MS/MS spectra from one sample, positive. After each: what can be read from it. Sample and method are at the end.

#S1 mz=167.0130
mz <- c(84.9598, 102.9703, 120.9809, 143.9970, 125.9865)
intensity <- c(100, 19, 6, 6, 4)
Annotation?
Likely inorganic or metal-containing ion. Estimated probability 0.80. Retention time: 215 s.

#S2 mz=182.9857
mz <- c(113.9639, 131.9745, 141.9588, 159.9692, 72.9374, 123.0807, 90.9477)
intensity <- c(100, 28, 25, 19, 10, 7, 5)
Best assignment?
Likely inorganic or metal-containing ion. Estimated probability 0.80. Retention time: 215 s.

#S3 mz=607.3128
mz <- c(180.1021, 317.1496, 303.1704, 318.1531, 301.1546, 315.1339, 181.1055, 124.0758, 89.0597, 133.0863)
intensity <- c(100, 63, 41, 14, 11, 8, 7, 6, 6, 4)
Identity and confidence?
Best ion formula, uncertain: C33H43N4O7+. Estimated probability 0.89. Retention time: 216 s.
Assigned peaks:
  317.1496: C17H21N2O4+
  315.1339: C17H19N2O4+
  303.1704: C17H23N2O3+
  301.1546: C17H21N2O3+
  180.1021: C10H14NO2+
  124.0758: C7H10NO+

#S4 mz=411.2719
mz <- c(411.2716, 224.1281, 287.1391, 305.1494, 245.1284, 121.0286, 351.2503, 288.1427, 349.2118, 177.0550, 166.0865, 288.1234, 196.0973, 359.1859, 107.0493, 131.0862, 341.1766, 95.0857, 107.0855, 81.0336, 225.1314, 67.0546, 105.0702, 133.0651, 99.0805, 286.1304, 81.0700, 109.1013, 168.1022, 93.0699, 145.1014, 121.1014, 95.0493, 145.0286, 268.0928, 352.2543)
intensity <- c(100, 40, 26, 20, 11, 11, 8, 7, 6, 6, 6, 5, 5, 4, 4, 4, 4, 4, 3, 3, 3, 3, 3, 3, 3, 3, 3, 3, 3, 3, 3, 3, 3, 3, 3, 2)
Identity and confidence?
Ion formula C21H40NaO6+; adduct and structure open. A better scan would help confirm this. Retention time: 216 s.

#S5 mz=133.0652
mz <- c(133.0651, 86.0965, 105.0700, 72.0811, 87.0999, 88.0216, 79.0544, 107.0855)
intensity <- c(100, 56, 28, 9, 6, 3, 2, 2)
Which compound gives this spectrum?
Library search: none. No formula scored well. Neutral losses: CO to 105.0700. Fragments with one fitting formula: 105.0700 C8H9+, 86.0965 C5H12N+, 72.0811 C4H10N+. Possible markers: 86.0965 (leucine or isoleucine immonium). Retention time: 216 s.

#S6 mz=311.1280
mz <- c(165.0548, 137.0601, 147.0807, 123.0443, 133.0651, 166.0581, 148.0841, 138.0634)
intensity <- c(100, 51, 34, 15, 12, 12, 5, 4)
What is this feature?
Ion C19H19O4+, likely [M+H]+ of C19H18O4; structure open. Estimated probability 0.83. Retention time: 217 s.
Assigned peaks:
  165.0548: C9H9O3+
  147.0807: C10H11O+
  137.0601: C8H9O2+
  133.0651: C9H9O+
  123.0443: C7H7O2+

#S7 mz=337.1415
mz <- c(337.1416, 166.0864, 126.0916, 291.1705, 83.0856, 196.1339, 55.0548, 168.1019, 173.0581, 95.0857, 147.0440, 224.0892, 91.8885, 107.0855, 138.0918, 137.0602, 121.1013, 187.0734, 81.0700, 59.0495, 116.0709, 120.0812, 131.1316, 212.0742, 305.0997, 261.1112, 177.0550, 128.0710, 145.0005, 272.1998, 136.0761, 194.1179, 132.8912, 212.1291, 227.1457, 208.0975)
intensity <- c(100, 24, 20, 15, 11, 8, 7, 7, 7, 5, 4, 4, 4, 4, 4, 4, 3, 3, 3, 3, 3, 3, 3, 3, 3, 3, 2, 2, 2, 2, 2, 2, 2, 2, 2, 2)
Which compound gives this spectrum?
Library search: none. No formula scored well. Fragments with one fitting formula: 138.0918 C8H12NO+, 137.0602 C8H9O2+, 136.0761 C8H10NO+, 128.0710 C6H10NO2+, 126.0916 C7H12NO+, 121.1013 C9H13+, 120.0812 C8H10N+, 116.0709 C5H10NO2+, 107.0855 C8H11+, 95.0857 C7H11+, 83.0856 C6H11+, 81.0700 C6H9+, 59.0495 C3H7O+, 55.0548 C4H7+. Retention time: 218 s.

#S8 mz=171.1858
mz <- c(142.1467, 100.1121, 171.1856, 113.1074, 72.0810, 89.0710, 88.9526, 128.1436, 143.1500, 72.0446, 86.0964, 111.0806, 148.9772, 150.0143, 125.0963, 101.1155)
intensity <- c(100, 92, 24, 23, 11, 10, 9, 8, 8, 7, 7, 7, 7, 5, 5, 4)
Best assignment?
Ion C10H23N2+, likely [M+H]+ of C10H22N2; structure open. Estimated probability 0.87. Retention time: 218 s.
Assigned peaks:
  171.1856: precursor
  128.1436: C8H18N+
  113.1074: C6H13N2+
  100.1121: C6H14N+
  86.0964: C5H12N+
  72.0810: C4H10N+
Structure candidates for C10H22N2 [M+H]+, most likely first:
  N,N,N',N'-tetraethylethene-1,2-diamine, CCN(C=CN(CC)CC)CC (15%)
  not listed (85%)
